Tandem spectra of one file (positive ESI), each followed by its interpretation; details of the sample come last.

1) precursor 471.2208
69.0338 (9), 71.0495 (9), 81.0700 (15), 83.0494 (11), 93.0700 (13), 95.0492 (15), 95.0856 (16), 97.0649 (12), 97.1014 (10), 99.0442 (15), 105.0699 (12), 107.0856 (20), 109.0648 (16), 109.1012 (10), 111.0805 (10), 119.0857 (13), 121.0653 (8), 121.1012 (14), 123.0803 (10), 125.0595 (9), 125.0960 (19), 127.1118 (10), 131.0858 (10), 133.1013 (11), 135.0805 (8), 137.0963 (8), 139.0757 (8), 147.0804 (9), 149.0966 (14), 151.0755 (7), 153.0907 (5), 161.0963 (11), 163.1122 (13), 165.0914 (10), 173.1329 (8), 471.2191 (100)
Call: Small ions: 173.1329 C13H17+, 165.0914 C10H13O2+, 163.1122 C11H15O+, 149.0966 C10H13O+, 139.0757 C8H11O2+, 137.0963 C9H13O+, 133.1013 C10H13+, 131.0858 C10H11+, 127.1118 C8H15O+, 125.0595 C7H9O2+, 121.0653 C8H9O+, 119.0857 C9H11+, 111.0805 C7H11O+, 109.1012 C8H13+, 109.0648 C7H9O+, 107.0856 C8H11+, 105.0699 C8H9+, 99.0442 C5H7O2+, 97.1014 C7H13+, 97.0649 C6H9O+, 95.0856 C7H11+, 95.0492 C6H7O+, 93.0700 C7H9+, 83.0494 C5H7O+, 81.0700 C6H9+, 71.0495 C4H7O+, 69.0338 C4H5O+. Elutes at 239 s.

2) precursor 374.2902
71.0494 (46, C4H7O+), 81.0701 (35, C6H9+), 85.0650 (28, C5H9O+), 93.0699 (40, C7H9+), 95.0858 (42, C7H11+), 99.0441 (73, C5H7O2+), 99.0806 (29, C6H11O+), 105.0698 (29, C8H9+), 107.0856 (73, C8H11+), 109.0648 (60, C7H9O+), 109.1013 (50, C8H13+), 119.0855 (49, C9H11+), 121.1012 (40), 123.0804 (54), 125.0963 (73), 127.1117 (68, C8H15O+), 133.1010 (45, C10H13+), 135.0806 (42), 137.0963 (30, C9H13O+), 145.1013 (37, C11H13+), 147.1169 (32, C11H15+), 149.0963 (54, C10H13O+), 155.1069 (56, C9H15O2+), 161.0963 (37, C11H13O+), 163.1117 (53, C11H15O+), 165.0916 (29, C10H13O2+), 175.1483 (35, C13H19+), 189.1274 (50, C13H17O+), 193.1589 (78, C13H21O+), 205.1223 (37, C13H17O2+), 211.1693 (100, C13H23O2+), 275.1998 (39, C18H27O2+), 293.2114 (75, C18H29O3+), 311.2221 (83, C18H31O4+), 357.2433 (29), 374.2917 (29, precursor)
Call: Best ion formula, uncertain: C20H40NO5+. The call may need more than this one scan. (p = 0.56). Elutes at 238 s.

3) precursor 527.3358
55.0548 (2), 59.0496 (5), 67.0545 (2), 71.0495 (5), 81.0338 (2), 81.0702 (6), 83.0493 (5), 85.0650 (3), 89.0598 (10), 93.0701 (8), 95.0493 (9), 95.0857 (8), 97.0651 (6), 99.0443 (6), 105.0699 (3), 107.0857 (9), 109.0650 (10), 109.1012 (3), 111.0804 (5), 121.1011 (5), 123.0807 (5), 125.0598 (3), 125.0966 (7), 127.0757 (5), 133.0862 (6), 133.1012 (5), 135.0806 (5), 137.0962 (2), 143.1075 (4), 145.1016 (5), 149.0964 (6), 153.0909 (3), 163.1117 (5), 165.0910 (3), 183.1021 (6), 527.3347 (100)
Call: Small ions: 163.1117 C11H15O+, 149.0964 C10H13O+, 145.1016 C11H13+, 137.0962 C9H13O+, 133.1012 C10H13+, 133.0862 C6H13O3+, 127.0757 C7H11O2+, 125.0598 C7H9O2+, 111.0804 C7H11O+, 109.1012 C8H13+, 109.0650 C7H9O+, 107.0857 C8H11+, 105.0699 C8H9+, 99.0443 C5H7O2+, 97.0651 C6H9O+, 95.0857 C7H11+, 95.0493 C6H7O+, 93.0701 C7H9+, 89.0598 C4H9O2+, 85.0650 C5H9O+, 83.0493 C5H7O+, 81.0702 C6H9+, 81.0338 C5H5O+, 71.0495 C4H7O+, 67.0545 C5H7+, 59.0496 C3H7O+, 55.0548 C4H7+. Commonly read as 133.0862 (polyethylene glycol unit), 89.0598 (polyethylene glycol unit), though other structures fit. Elutes at 237 s.

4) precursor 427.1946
59.0497 (12, C3H7O+), 69.0700 (7, C5H9+), 71.0492 (8, C4H7O+), 81.0700 (10, C6H9+), 83.0491 (9, C5H7O+), 93.0698 (15, C7H9+), 95.0493 (10, C6H7O+), 95.0856 (10, C7H11+), 97.0649 (12, C6H9O+), 97.1011 (7, C7H13+), 99.0441 (12, C5H7O2+), 99.0803 (7, C6H11O+), 105.0696 (9, C8H9+), 107.0855 (15, C8H11+), 109.0648 (13, C7H9O+), 109.1010 (7, C8H13+), 111.0803 (9, C7H11O+), 119.0851 (8, C9H11+), 121.0645 (7, C8H9O+), 123.0435 (8, C7H7O2+), 123.0803 (10), 125.0592 (7, C7H9O2+), 125.0962 (26), 133.1006 (7, C10H13+), 135.0800 (7), 137.0958 (8, C9H13O+), 145.1007 (7, C11H13+), 149.0955 (9, C10H13O+), 161.0958 (8, C11H13O+), 163.1111 (8, C11H15O+), 165.0904 (7, C10H13O2+), 183.0625 (9, C7H12NaO4+), 211.0936 (8, C9H16NaO4+), 267.1200 (14, C12H20NaO5+), 352.2151 (7), 427.1923 (100, precursor)
Call: Best ion formula, uncertain: C19H32NaO9+. This scan alone may not settle the call. (p = 0.66). Elutes at 244 s.

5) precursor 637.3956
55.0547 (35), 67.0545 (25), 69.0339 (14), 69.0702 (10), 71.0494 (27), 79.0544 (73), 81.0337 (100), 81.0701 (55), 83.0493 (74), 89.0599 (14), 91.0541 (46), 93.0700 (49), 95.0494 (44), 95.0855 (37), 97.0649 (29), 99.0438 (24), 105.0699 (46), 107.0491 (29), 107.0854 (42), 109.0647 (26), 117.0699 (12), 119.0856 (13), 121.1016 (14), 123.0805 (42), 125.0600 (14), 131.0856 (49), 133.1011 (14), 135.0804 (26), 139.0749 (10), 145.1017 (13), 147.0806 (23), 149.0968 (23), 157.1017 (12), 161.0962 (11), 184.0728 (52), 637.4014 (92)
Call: Formula candidates: C35H57O10+, score 0.27. Small ions: 157.1017 C12H13+, 145.1017 C11H13+, 133.1011 C10H13+, 131.0856 C10H11+, 125.0600 C7H9O2+, 119.0856 C9H11+, 117.0699 C9H9+, 109.0647 C7H9O+, 107.0854 C8H11+, 107.0491 C7H7O+, 105.0699 C8H9+, 99.0438 C5H7O2+, 97.0649 C6H9O+, 95.0855 C7H11+, 95.0494 C6H7O+, 93.0700 C7H9+, 91.0541 C7H7+, 89.0599 C4H9O2+, 83.0493 C5H7O+, 81.0701 C6H9+, 81.0337 C5H5O+, 79.0544 C6H7+, 71.0494 C4H7O+, 69.0702 C5H9+, 69.0339 C4H5O+, 67.0545 C5H7+, 55.0547 C4H7+. Commonly read as 91.0541 (benzyl or tropylium), though other structures fit. Elutes at 238 s.

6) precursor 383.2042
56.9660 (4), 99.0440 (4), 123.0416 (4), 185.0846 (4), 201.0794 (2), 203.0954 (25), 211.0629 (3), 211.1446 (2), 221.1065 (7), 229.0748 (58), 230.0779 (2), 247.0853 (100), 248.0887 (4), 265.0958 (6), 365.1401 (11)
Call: Best ion formula, uncertain: C18H32NaO7+. The call may need more than this one scan. Some main peaks are unassigned, so the spectrum may be mixed. Elutes at 237 s.

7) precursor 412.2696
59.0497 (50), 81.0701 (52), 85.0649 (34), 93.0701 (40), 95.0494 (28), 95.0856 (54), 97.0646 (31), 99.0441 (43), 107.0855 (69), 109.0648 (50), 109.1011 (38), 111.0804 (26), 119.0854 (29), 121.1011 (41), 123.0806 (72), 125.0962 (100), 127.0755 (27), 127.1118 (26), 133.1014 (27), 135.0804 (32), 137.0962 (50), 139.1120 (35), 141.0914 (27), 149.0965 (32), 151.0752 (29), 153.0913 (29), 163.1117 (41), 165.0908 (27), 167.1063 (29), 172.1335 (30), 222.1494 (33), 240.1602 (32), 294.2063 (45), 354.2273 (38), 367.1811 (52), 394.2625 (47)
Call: Formula candidates: C22H38NO6+, score 0.89. If right, neutral C22H37NO6, [M+H]+. Under C22H38NO6+: peaks explained: 354.2273 C19H32NO5+, 294.2063 C17H28NO3+, 240.1602 C13H22NO3+, 222.1494 C13H20NO2+, 172.1335 C9H18NO2+, 167.1063 C10H15O2+, 165.0908 C10H13O2+, 163.1117 C11H15O+, 153.0913 C9H13O2+, 151.0752 C9H11O2+, 149.0965 C10H13O+, 141.0914 C8H13O2+, 139.1120 C9H15O+, 137.0962 C9H13O+, 133.1014 C10H13+, 127.1118 C8H15O+, 127.0755 C7H11O2+, 119.0854 C9H11+, 111.0804 C7H11O+, 109.1011 C8H13+, 109.0648 C7H9O+, 107.0855 C8H11+, 99.0441 C5H7O2+, 97.0646 C6H9O+, 95.0856 C7H11+, 95.0494 C6H7O+, 93.0701 C7H9+, 85.0649 C5H9O+, 81.0701 C6H9+, 59.0497 C3H7O+. Elutes at 236 s.

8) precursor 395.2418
69.0339 (7, C4H5O+), 71.0495 (11, C4H7O+), 81.0700 (10, C6H9+), 85.0647 (7, C5H9O+), 93.0698 (13, C7H9+), 95.0493 (8, C6H7O+), 95.0855 (10, C7H11+), 97.0648 (7, C6H9O+), 99.0440 (20, C5H7O2+), 99.0802 (6, C6H11O+), 105.0703 (6, C8H9+), 107.0855 (19, C8H11+), 109.0648 (12, C7H9O+), 109.1012 (9, C8H13+), 119.0855 (10, C9H11+), 121.0648 (7, C8H9O+), 121.1012 (9), 123.0804 (12), 125.0599 (6, C7H9O2+), 125.0961 (31), 127.0752 (7, C7H11O2+), 127.1117 (17, C8H15O+), 133.1008 (7, C10H13+), 135.0805 (9), 137.0961 (8, C9H13O+), 147.1170 (6, C11H15+), 149.0964 (11, C10H13O+), 151.0752 (7, C9H11O2+), 151.1120 (7, C10H15O+), 153.0915 (9, C9H13O2+), 155.1067 (10, C9H15O2+), 163.1121 (9, C11H15O+), 165.0916 (6, C10H13O2+), 209.1162 (8), 377.1941 (13), 395.2408 (100, precursor)
Call: Best ion formula, uncertain: C22H35O6+. (p = 0.67). Elutes at 237 s.
Chance of each structure for C22H34O6 [M+H]+: CC1(C)OC2(CCC(C)(C3CCC(C4(C)CCC(=O)O4)O3)O2)C2(C)CCC1O2: 0.23 | something else: 0.77

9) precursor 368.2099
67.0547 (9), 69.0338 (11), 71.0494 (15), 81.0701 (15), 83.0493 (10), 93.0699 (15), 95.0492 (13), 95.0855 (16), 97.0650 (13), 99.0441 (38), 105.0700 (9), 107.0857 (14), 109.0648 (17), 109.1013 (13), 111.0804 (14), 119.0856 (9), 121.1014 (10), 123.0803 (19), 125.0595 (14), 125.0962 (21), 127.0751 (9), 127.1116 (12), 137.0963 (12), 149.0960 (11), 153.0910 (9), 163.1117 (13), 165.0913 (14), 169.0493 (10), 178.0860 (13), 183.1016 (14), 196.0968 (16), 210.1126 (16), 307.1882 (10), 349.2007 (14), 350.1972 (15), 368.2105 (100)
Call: Formula candidates: C16H34NO6S+, score 0.52; C19H31ClN3O2+, score 0.23. If right, neutral C16H33NO6S, [M+H]+. Under C16H34NO6S+: peaks explained: 196.0968 C10H14NO3+, 183.1016 C10H15O3+, 178.0860 C10H12NO2+, 169.0493 C8H9O4+, 165.0913 C10H13O2+, 163.1117 C11H15O+, 153.0910 C9H13O2+, 149.0960 C10H13O+, 137.0963 C9H13O+, 127.1116 C8H15O+, 127.0751 C7H11O2+, 125.0595 C7H9O2+, 119.0856 C9H11+, 111.0804 C7H11O+, 109.1013 C8H13+, 109.0648 C7H9O+, 107.0857 C8H11+, 105.0700 C8H9+, 99.0441 C5H7O2+, 97.0650 C6H9O+, 95.0855 C7H11+, 95.0492 C6H7O+, 93.0699 C7H9+, 83.0493 C5H7O+, 81.0701 C6H9+, 71.0494 C4H7O+, 69.0338 C4H5O+, 67.0547 C5H7+. Elutes at 243 s.

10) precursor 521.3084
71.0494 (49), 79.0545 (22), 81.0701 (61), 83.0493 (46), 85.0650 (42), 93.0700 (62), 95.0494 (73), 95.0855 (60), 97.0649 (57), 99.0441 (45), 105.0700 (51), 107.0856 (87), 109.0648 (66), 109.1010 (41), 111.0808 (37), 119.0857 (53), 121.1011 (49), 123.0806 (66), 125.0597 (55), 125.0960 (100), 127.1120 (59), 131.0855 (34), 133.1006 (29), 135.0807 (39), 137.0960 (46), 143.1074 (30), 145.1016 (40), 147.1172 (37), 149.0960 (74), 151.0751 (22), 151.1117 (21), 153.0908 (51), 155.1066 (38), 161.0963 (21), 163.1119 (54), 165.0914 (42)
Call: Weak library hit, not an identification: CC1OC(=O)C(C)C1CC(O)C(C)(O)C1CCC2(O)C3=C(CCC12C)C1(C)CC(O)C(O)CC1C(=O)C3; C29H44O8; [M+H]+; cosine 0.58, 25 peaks. Formula candidates: C29H45O8+, score 0.25. Small ions: 165.0914 C10H13O2+, 163.1119 C11H15O+, 155.1066 C9H15O2+, 151.1117 C10H15O+, 149.0960 C10H13O+, 147.1172 C11H15+, 145.1016 C11H13+, 143.1074 C8H15O2+, 137.0960 C9H13O+, 133.1006 C10H13+, 131.0855 C10H11+, 127.1120 C8H15O+, 125.0597 C7H9O2+, 119.0857 C9H11+, 111.0808 C7H11O+, 109.1010 C8H13+, 109.0648 C7H9O+, 107.0856 C8H11+, 105.0700 C8H9+, 99.0441 C5H7O2+, 97.0649 C6H9O+, 95.0855 C7H11+, 95.0494 C6H7O+, 93.0700 C7H9+, 85.0650 C5H9O+, 83.0493 C5H7O+, 81.0701 C6H9+, 79.0545 C6H7+, 71.0494 C4H7O+. Elutes at 241 s.

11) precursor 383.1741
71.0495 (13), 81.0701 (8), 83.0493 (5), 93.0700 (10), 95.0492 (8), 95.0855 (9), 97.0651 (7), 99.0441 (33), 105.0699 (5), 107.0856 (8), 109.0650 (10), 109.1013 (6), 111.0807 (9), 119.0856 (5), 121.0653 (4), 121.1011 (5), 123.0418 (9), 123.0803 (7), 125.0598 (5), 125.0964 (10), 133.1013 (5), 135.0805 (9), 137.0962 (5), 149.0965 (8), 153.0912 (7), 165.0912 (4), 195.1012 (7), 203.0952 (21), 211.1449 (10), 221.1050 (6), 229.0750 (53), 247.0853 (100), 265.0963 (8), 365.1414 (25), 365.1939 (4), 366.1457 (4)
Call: Formula candidates: C17H27N4O4S+, score 0.62. If right, neutral C17H26N4O4S, [M+H]+. Under C17H27N4O4S+: peaks explained: 265.0963 C8H17N4O4S+, 247.0853 C8H15N4O3S+, 229.0750 C8H13N4O2S+, 211.1449 C11H19N2O2+, 195.1012 C11H15O3+, 165.0912 C10H13O2+, 153.0912 C9H13O2+, 149.0965 C10H13O+, 137.0962 C9H13O+, 133.1013 C10H13+, 125.0598 C7H9O2+, 121.0653 C8H9O+, 119.0856 C9H11+, 111.0807 C7H11O+, 109.1013 C8H13+, 109.0650 C7H9O+, 107.0856 C8H11+, 105.0699 C8H9+, 99.0441 C5H7O2+, 97.0651 C6H9O+, 95.0855 C7H11+, 95.0492 C6H7O+, 93.0700 C7H9+, 83.0493 C5H7O+, 81.0701 C6H9+, 71.0495 C4H7O+. Elutes at 239 s.

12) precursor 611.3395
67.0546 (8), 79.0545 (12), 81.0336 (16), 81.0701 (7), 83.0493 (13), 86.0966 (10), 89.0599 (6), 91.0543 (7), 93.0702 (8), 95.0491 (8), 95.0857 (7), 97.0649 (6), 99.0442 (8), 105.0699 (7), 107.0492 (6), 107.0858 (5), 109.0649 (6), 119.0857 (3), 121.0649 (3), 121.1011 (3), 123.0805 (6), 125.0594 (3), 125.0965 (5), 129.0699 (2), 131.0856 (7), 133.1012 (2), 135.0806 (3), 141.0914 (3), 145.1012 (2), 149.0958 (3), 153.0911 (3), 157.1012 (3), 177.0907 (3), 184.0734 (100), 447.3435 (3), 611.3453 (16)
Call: Formula candidates: C32H51O11+, score 0.08. Small ions: 131.0856 C10H11+, 109.0649 C7H9O+, 107.0492 C7H7O+, 105.0699 C8H9+, 99.0442 C5H7O2+, 97.0649 C6H9O+, 95.0857 C7H11+, 95.0491 C6H7O+, 93.0702 C7H9+, 91.0543 C7H7+, 89.0599 C4H9O2+, 86.0966 C5H12N+, 83.0493 C5H7O+, 81.0701 C6H9+, 81.0336 C5H5O+, 79.0545 C6H7+, 67.0546 C5H7+. Elutes at 243 s.

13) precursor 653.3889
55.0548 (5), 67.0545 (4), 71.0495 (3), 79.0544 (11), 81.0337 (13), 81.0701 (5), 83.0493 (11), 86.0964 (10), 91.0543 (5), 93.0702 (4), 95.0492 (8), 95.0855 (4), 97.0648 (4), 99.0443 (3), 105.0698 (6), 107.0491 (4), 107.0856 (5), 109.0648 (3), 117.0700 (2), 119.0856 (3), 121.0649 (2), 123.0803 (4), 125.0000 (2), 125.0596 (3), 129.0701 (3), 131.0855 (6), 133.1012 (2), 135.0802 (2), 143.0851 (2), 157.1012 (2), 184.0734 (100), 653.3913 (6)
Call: Small ions: 131.0855 C10H11+, 105.0698 C8H9+, 95.0492 C6H7O+, 91.0543 C7H7+, 86.0964 C5H12N+, 83.0493 C5H7O+, 81.0701 C6H9+, 81.0337 C5H5O+, 79.0544 C6H7+. Elutes at 236 s.

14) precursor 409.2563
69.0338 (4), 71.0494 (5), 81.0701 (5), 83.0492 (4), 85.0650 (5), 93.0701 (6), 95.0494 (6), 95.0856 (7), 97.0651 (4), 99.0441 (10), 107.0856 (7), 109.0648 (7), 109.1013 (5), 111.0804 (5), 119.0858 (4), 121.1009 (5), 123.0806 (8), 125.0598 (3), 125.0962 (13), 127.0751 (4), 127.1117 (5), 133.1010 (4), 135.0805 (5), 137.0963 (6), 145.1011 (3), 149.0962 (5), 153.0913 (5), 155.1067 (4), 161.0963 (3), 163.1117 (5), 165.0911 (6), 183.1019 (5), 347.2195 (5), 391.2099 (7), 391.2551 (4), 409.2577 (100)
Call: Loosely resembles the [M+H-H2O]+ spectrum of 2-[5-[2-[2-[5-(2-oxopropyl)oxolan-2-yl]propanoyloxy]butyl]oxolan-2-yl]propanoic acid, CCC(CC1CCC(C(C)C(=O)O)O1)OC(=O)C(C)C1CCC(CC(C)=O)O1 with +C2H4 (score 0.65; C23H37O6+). Small ions: 163.1117 C11H15O+, 155.1067 C9H15O2+, 153.0913 C9H13O2+, 149.0962 C10H13O+, 145.1011 C11H13+, 137.0963 C9H13O+, 133.1010 C10H13+, 127.1117 C8H15O+, 127.0751 C7H11O2+, 125.0598 C7H9O2+, 119.0858 C9H11+, 111.0804 C7H11O+, 109.1013 C8H13+, 109.0648 C7H9O+, 107.0856 C8H11+, 99.0441 C5H7O2+, 97.0651 C6H9O+, 95.0856 C7H11+, 95.0494 C6H7O+, 93.0701 C7H9+, 85.0650 C5H9O+, 83.0492 C5H7O+, 81.0701 C6H9+, 71.0494 C4H7O+, 69.0338 C4H5O+. Elutes at 242 s.

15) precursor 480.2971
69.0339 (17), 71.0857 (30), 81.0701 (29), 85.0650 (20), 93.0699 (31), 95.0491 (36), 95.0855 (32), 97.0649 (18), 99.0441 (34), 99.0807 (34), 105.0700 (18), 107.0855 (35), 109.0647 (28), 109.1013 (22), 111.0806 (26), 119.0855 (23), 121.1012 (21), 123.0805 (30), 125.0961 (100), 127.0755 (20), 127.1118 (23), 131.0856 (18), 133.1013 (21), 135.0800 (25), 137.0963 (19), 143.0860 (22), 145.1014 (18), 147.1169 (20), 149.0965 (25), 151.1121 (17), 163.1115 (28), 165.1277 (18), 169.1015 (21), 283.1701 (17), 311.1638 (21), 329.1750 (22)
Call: Formula candidates: C26H42NO7+, score 0.15. Small ions: 169.1015 C13H13+, 165.1277 C11H17O+, 151.1121 C10H15O+, 149.0965 C10H13O+, 147.1169 C11H15+, 145.1014 C11H13+, 143.0860 C11H11+, 137.0963 C9H13O+, 133.1013 C10H13+, 131.0856 C10H11+, 127.1118 C8H15O+, 127.0755 C7H11O2+, 119.0855 C9H11+, 111.0806 C7H11O+, 109.1013 C8H13+, 109.0647 C7H9O+, 107.0855 C8H11+, 105.0700 C8H9+, 99.0807 C6H11O+, 99.0441 C5H7O2+, 97.0649 C6H9O+, 95.0855 C7H11+, 95.0491 C6H7O+, 93.0699 C7H9+, 85.0650 C5H9O+, 81.0701 C6H9+, 71.0857 C5H11+, 69.0339 C4H5O+. Elutes at 239 s.

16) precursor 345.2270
55.0547 (59, C4H7+), 67.0545 (38, C5H7+), 69.0702 (36, C5H9+), 79.0544 (35, C6H7+), 81.0700 (79, C6H9+), 83.0857 (100, C6H11+), 93.0699 (55, C7H9+), 95.0491 (38, C6H7O+), 95.0858 (76, C7H11+), 97.1012 (40, C7H13+), 99.0442 (42, C5H7O2+), 105.0699 (56, C8H9+), 107.0857 (86, C8H11+), 109.0650 (67, C7H9O+), 109.1013 (42, C8H13+), 111.0805 (71, C7H11O+), 119.0858 (48, C9H11+), 121.1013 (37), 123.0806 (56), 125.0964 (86), 127.1119 (48, C8H15O+), 131.0856 (37, C10H11+), 133.1014 (45, C10H13+), 135.0806 (46), 137.0959 (41, C9H13O+), 145.1013 (42, C11H13+), 149.0960 (37, C10H13O+), 155.1065 (41, C9H15O2+), 159.1174 (58, C12H15+), 163.1119 (39, C11H15O+), 165.0910 (38, C10H13O2+), 175.1118 (44, C12H15O+), 191.0705 (35), 311.2220 (44), 313.1069 (35), 327.2325 (46)
Call: Best ion formula, uncertain: C18H33O6+. This scan alone may not settle the call. (p = 0.89). Elutes at 236 s.

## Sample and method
Instrument: Q Exactive
Study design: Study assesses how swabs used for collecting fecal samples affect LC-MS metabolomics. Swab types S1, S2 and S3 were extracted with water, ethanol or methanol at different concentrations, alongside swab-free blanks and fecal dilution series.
Run type: blank
Method: C18 RP-UHPLC Q Exactive positive
Project: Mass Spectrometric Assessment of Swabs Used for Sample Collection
